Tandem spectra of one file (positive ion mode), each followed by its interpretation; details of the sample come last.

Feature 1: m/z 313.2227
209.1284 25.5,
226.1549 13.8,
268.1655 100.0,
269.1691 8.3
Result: Formula candidates: C15H29N4O3+ 0.47. Mass differences fit C2H7N to 268.1655. Elutes at 1.2 min.

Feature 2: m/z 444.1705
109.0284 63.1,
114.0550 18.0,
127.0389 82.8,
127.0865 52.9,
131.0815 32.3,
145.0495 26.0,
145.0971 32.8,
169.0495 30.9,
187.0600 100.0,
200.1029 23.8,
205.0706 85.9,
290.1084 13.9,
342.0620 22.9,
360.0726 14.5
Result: [M+NH4]+ of C16H26O13; a weak lead is CC(=O)OCC1OC(OC2OC(COC(C)=O)C(O)C(O)C2O)C(O)C(O)C1O or something close to it. Class: Organooxygen compounds. Confidence 0.50. Elutes at 1.5 min.
Peaks: 109.0284 C6H5O2+; 127.0389 C6H7O3+; 145.0495 C6H9O4+; 169.0495 C8H9O4+; 187.0600 C8H11O5+; 205.0706 C8H13O6+; 290.1084 C8H20NO10+

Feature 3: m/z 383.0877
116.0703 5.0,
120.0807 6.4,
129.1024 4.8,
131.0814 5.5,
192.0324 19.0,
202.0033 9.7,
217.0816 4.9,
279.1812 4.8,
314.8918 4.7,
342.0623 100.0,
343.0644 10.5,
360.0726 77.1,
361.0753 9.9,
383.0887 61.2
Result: Small ions: 131.0814 C5H11N2O2+, 120.0807 C8H10N+. Elutes at 1.5 min.

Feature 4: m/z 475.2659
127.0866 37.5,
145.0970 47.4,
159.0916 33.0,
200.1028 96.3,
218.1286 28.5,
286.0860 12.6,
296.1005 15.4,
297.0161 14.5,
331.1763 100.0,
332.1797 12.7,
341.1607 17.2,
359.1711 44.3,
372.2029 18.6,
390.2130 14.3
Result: Tentative composition C23H35N6O5+. Confidence 0.63. Elutes at 1.7 min.
Peaks: 127.0866 C6H11N2O+; 145.0970 C6H13N2O2+; 159.0916 C10H11N2+; 200.1028 C8H14N3O3+; 218.1286 C12H16N3O+; 296.1005 C11H14N5O5+; 331.1763 C17H23N4O3+; 341.1607 C18H21N4O3+; 359.1711 C18H23N4O4+; 372.2029 C19H26N5O3+; 390.2130 C19H28N5O4+ (C4H7NO lost)

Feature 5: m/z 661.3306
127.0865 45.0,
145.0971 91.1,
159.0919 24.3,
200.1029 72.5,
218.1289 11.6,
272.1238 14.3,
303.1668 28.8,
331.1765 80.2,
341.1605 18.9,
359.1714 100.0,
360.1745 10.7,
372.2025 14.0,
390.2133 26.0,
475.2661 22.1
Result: Small ions: 159.0919 C10H11N2+, 145.0971 C6H13N2O2+. Commonly read as 159.0919 (tryptophan immonium), though other structures fit. Elutes at 1.7 min.

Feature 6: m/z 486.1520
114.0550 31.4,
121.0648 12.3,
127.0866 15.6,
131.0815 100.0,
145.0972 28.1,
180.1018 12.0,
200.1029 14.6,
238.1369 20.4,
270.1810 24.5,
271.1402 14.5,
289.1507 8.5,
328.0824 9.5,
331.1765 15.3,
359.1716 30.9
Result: Small ions: 145.0972 C6H13N2O2+, 131.0815 C5H11N2O2+, 114.0550 C5H8NO2+. Elutes at 1.7 min.

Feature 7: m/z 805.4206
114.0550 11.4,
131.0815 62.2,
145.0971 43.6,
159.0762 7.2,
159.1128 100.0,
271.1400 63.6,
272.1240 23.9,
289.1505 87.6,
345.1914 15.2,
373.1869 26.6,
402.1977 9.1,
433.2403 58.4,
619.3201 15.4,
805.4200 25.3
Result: Small ions: 159.0762 C6H11N2O3+, 145.0971 C6H13N2O2+, 131.0815 C5H11N2O2+, 114.0550 C5H8NO2+. Elutes at 1.7 min.

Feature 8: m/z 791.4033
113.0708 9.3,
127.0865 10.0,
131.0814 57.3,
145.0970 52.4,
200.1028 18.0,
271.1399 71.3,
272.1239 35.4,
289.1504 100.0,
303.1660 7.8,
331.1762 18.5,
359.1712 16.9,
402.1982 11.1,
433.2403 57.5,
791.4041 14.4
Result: C35H55N10O11+; most likely C35H54N10O11 as [M+H]+. No structure assigned. Confidence 0.75. Elutes at 1.7 min.
Peaks: 113.0708 C5H9N2O+; 127.0865 C6H11N2O+; 131.0814 C5H11N2O2+; 145.0970 C6H13N2O2+; 200.1028 C8H14N3O3+; 791.4041 precursor

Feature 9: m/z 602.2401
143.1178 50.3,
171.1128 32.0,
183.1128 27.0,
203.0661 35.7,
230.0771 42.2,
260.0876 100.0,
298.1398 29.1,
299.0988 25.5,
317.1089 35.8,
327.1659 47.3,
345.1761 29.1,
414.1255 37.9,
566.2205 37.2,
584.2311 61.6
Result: Mass differences fit H2O to 584.2311, 2 H2O to 566.2205. Elutes at 1.7 min.

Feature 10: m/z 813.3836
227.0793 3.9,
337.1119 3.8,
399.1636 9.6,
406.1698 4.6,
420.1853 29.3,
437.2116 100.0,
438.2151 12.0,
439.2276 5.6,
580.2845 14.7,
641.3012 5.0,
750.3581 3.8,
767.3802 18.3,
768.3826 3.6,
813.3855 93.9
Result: Tentative composition C35H54N10NaO11+. This ion alone may not settle the call. Confidence 0.75. Elutes at 1.7 min.
Peaks: 767.3802 C34H52N10NaO9+ (CH2O2 lost); 813.3855 precursor

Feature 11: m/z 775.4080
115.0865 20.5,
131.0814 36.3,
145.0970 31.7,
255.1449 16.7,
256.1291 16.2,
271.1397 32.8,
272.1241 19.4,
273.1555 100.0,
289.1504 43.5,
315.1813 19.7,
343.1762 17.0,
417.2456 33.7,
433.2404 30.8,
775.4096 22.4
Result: Tentative composition C34H59N6O14+. This ion alone may not settle the call. Confidence 0.73. Elutes at 1.9 min.
Peaks: 115.0865 C5H11N2O+; 131.0814 C5H11N2O2+; 145.0970 C6H13N2O2+; 256.1291 C11H18N3O4+; 272.1241 C11H18N3O5+; 273.1555 C11H21N4O4+; 289.1504 C11H21N4O5+; 775.4096 precursor

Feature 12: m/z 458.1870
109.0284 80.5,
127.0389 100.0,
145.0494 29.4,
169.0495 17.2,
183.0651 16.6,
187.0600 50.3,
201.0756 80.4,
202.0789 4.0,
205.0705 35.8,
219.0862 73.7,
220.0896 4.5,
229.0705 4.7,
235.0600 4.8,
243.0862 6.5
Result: C17H32NO13+; most likely C17H28O13 as [M+NH4]+. No structure assigned. Confidence 0.84. Elutes at 2.2 min.
Peaks: 109.0284 C6H5O2+; 127.0389 C6H7O3+; 145.0494 C6H9O4+; 169.0495 C8H9O4+; 183.0651 C9H11O4+; 187.0600 C8H11O5+; 201.0756 C9H13O5+; 205.0705 C8H13O6+; 219.0862 C9H15O6+; 229.0705 C10H13O6+; 235.0600 C12H11O5+; 243.0862 C11H15O6+

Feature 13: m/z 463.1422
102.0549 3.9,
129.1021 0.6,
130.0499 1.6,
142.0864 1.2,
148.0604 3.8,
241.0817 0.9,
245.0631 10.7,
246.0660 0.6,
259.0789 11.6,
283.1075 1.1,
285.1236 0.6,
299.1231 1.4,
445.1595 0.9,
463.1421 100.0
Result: C17H28NaO13+; most likely C17H28O13 as [M+Na]+. No structure assigned. This ion alone may not settle the call. Confidence 0.78. Elutes at 2.2 min.
Peaks: 245.0631 C8H14NaO7+; 259.0789 C9H16NaO7+; 463.1421 precursor

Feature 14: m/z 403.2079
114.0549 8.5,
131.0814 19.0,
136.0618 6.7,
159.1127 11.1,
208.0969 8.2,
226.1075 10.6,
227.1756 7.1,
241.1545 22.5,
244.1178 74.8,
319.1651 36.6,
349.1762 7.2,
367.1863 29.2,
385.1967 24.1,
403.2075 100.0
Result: C18H31N2O8+; most likely C18H30N2O8 as [M+H]+. No structure assigned. Class: Carboxylic acids and derivatives. Confidence 0.90. Elutes at 2.2 min.
Peaks: 114.0549 C5H8NO2+; 131.0814 C5H11N2O2+; 159.1127 C7H15N2O2+; 208.0969 C11H14NO3+; 226.1075 C11H16NO4+; 227.1756 C12H23N2O2+; 241.1545 C12H21N2O3+; 244.1178 C11H18NO5+; 319.1651 C17H23N2O4+ (CH8O4 lost); 349.1762 C18H25N2O5+ (3 H2O lost); 367.1863 C18H27N2O6+ (2 H2O lost); 385.1967 C18H29N2O7+ (H2O lost); 403.2075 precursor

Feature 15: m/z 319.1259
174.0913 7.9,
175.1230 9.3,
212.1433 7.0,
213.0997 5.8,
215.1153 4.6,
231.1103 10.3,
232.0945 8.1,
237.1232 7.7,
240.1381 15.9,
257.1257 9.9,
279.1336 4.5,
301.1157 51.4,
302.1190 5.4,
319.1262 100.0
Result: C14H20N2NaO5+; most likely C14H20N2O5 as [M+Na]+. No structure assigned. Class: Carboxylic acids and derivatives. Confidence 0.84. Elutes at 2.3 min.
Candidates for C14H20N2O5 [M+Na]+, with the chance of each: CC(=O)NC(CCCCn1c(C=O)ccc1CO)C(=O)O (in silico), p=16%; CC=CC1CC(C(=O)O)N2C(=O)CC(O)C(NC(C)=O)C12, p=7%; CC(=O)NC(CCCC[n+]1cc([O-])ccc1CO)C(=O)O, p=3%; not listed, p=74%
Peaks: 174.0913 C11H12NO+; 175.1230 C11H15N2+; 213.0997 C11H14N2NaO+; 215.1153 C11H16N2NaO+; 231.1103 C11H16N2NaO2+ (C3H4O3 lost); 232.0945 C11H15NNaO3+ (C3H5NO2 lost); 237.1232 C12H17N2O3+ (C2H3NaO2 lost); 257.1257 C13H18N2NaO2+ (CH2O3 lost); 279.1336 C14H19N2O4+ (HNaO lost); 301.1157 C14H18N2NaO4+ (H2O lost); 319.1262 precursor

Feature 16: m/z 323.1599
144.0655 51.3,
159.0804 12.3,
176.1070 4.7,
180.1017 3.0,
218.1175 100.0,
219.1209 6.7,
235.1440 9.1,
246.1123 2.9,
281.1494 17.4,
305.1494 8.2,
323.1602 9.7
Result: C16H23N2O5+; most likely C16H22N2O5 as [M+H]+. No structure assigned. A better scan would help confirm this. Confidence 0.83. Elutes at 2.6 min.
Peaks: 144.0655 C6H10NO3+; 159.0804 C11H11O+; 176.1070 C11H14NO+; 218.1175 C13H16NO2+; 235.1440 C13H19N2O2+ (C3H4O3 lost); 281.1494 C14H21N2O4+ (C2H2O lost); 305.1494 C16H21N2O4+ (H2O lost); 323.1602 precursor

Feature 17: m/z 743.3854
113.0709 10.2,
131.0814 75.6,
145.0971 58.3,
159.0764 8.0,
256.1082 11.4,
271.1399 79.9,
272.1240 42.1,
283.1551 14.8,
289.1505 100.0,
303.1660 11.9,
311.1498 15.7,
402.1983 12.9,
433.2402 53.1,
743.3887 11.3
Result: Small ions: 159.0764 C6H11N2O3+, 145.0971 C6H13N2O2+, 131.0814 C5H11N2O2+, 113.0709 C5H9N2O+. Elutes at 2.7 min.

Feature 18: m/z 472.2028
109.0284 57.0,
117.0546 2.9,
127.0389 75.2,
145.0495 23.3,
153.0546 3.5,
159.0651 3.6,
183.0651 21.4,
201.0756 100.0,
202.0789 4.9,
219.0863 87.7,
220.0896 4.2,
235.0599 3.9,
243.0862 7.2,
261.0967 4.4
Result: C18H34NO13+; most likely C18H30O13 as [M+NH4]+. No structure assigned. Confidence 0.79. Elutes at 2.7 min.
Candidates for C18H30O13 [M+NH4]+, with the chance of each: CC(=O)OCC1(OC2OC(CO)C(O)C(O)C2O)OC(CO)C(O)C1OC(=O)C(C)C, p=19%; CCCC(=O)OCC1OC(OC2(COC(C)=O)OC(CO)C(O)C2O)C(O)C(O)C1O, p=8%; CC(=O)OC1C(OC2(CO)OC(CO)C(O)C2OC(=O)C(C)C)OC(CO)C(O)C1O, p=7%; CC(=O)OCC1(OC2OC(COC(=O)C(C)C)C(O)C(O)C2O)OC(CO)C(O)C1O, p=6%; CC(=O)OC1C(O)C(CO)OC1(COC(=O)C(C)C)OC1OC(CO)C(O)C(O)C1O, p=5%; not listed, p=55%
Peaks: 109.0284 C6H5O2+; 127.0389 C6H7O3+; 145.0495 C6H9O4+; 183.0651 C9H11O4+; 201.0756 C9H13O5+; 219.0863 C9H15O6+; 243.0862 C11H15O6+; 261.0967 C11H17O7+

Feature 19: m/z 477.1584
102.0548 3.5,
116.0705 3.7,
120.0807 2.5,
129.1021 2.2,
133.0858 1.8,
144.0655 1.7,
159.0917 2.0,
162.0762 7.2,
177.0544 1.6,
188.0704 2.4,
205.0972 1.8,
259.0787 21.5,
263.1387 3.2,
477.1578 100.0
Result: Small ions: 159.0917 C10H11N2+, 144.0655 C6H10NO3+, 120.0807 C8H10N+, 116.0705 C5H10NO2+, 102.0548 C4H8NO2+. Elutes at 2.7 min.

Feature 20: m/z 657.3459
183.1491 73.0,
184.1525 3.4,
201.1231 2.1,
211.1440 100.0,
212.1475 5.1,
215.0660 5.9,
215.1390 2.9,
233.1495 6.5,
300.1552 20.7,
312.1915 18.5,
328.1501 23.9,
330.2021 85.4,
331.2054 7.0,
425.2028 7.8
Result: No confident match or formula. Elutes at 3.0 min.

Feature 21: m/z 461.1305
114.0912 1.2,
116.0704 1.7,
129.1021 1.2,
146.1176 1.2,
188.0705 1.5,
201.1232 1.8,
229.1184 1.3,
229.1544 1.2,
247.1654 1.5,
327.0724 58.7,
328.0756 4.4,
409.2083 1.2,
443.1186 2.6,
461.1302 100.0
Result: Formula candidates: C21H25N4O4S2+ 0.20. Elutes at 3.0 min.

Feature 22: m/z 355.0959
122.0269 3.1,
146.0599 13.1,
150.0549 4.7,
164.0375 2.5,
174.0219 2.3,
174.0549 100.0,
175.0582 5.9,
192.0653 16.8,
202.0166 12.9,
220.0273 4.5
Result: Formula candidates: C15H19N2O6S+ 0.75. Top candidate: [M+H]+ of C15H18N2O6S. Under C15H19N2O6S+: main product ions: 220.0273 C7H10NO5S+, 202.0166 C7H8NO4S+, 192.0653 C10H10NO3+, 174.0549 C10H8NO2+, 150.0549 C8H8NO2+, 146.0599 C9H8NO+. Elutes at 3.1 min.

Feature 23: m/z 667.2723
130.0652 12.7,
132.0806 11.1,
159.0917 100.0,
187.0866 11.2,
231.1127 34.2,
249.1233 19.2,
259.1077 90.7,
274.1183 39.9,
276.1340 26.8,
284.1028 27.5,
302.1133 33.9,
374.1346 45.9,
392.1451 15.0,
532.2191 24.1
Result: C32H39N6O10+; most likely C32H38N6O10 as [M+H]+. No structure assigned. Confidence 0.72. Elutes at 3.3 min.
Candidates for C32H38N6O10 [M+H]+, with the chance of each: CC(NC(=O)C(CCC(=O)O)NC(=O)C(CC(=O)O)NC(=O)C(Cc1ccccc1)NC(=O)C(N)Cc1c[nH]c2ccccc12)C(=O)O, p=15%; COC(=O)C(Cc1ccccc1)NC(=O)C(CC(N)=O)NC(=O)C(Cc1c[nH]c2ccccc12)NC(=O)C(CC(=O)O)NC(=O)C(C)O (in silico), p=8%; not listed, p=77%
Peaks: 130.0652 C9H8N+; 132.0806 C9H10N+; 159.0917 C10H11N2+; 187.0866 C11H11N2O+; 231.1127 C13H15N2O2+; 249.1233 C13H17N2O3+; 259.1077 C14H15N2O3+; 274.1183 C14H16N3O3+; 276.1340 C14H18N3O3+; 284.1028 C15H14N3O3+; 302.1133 C15H16N3O4+; 374.1346 C18H20N3O6+; 392.1451 C18H22N3O7+

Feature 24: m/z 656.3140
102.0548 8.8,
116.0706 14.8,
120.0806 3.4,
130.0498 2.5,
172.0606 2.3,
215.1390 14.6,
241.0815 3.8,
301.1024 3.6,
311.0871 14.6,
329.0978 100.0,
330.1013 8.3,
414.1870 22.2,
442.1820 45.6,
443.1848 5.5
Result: Small ions: 116.0706 C5H10NO2+, 102.0548 C4H8NO2+. Elutes at 3.5 min.

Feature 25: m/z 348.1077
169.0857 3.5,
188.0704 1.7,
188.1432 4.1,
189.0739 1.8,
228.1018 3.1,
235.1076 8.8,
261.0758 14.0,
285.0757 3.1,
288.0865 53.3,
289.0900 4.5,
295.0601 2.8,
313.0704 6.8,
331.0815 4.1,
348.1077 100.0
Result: Tentative composition C17H18NO7+. Confidence 0.65. Elutes at 3.6 min.
Peaks: 169.0857 C9H13O3+; 228.1018 C14H14NO2+; 261.0758 C14H13O5+ (C3H5NO2 lost); 285.0757 C16H13O5+ (CH5NO2 lost); 288.0865 C15H14NO5+ (C2H4O2 lost); 295.0601 C17H11O5+ (2 H2O + NH3 lost); 313.0704 C17H13O6+ (H2O + NH3 lost); 331.0815 C17H15O7+ (NH3 lost); 348.1077 precursor

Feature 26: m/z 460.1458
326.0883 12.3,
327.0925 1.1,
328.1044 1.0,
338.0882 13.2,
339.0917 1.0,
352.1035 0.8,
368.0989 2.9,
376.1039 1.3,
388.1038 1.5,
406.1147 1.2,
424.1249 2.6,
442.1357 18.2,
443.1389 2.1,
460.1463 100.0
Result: Formula candidates: C19H26NO12+ 0.72. Under C19H26NO12+: assigned ions: 442.1357 C19H24NO11+, 424.1249 C19H22NO10+, 406.1147 C19H20NO9+, 388.1038 C19H18NO8+, 376.1039 C18H18NO8+, 368.0989 C16H18NO9+, 352.1035 C16H18NO8+, 338.0882 C15H16NO8+, 328.1044 C14H18NO8+, 326.0883 C14H16NO8+. Mass differences fit H2O to 442.1357, 2 H2O to 424.1249. Elutes at 4.0 min.

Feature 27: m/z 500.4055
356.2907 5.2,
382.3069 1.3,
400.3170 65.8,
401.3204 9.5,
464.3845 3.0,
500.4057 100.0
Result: Formula candidates: C27H54N3O5+ 0.73. Top candidate: [M+H]+ of C27H53N3O5. Under C27H54N3O5+: main product ions: 464.3845 C27H50N3O3+, 400.3170 C21H42N3O4+, 356.2907 C19H38N3O3+. Elutes at 4.7 min.

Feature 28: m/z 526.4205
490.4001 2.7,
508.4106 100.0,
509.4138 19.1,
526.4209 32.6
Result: Tentative composition C29H56N3O5+. Confidence 0.83. Elutes at 4.9 min.
Candidates for C29H55N3O5 [M+H]+, with the chance of each: CCCCNC(=O)C(C)CC(O)C1CC(C)CCCCCCC(CCC)OCC(=O)N(C)C(C)C(=O)N1, p=14%; not listed, p=86%
Peaks: 508.4106 C29H54N3O4+ (H2O lost); 526.4209 precursor

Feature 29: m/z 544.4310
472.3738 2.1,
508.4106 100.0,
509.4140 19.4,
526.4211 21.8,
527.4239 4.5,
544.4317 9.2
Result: Tentative composition C29H58N3O6+. Confidence 0.68. Elutes at 5.0 min.
Peaks: 508.4106 C29H54N3O4+ (2 H2O lost); 526.4211 C29H56N3O5+ (H2O lost); 544.4317 precursor

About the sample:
Organism: Streptomyces sp.
Acquired on: Q Exactive
Medium: ISP-2 agar
Time: 14 days
Material: culture extract
Extract: methanol
Method: C18 reversed phase, positive mode DDA, Q Exactive
Data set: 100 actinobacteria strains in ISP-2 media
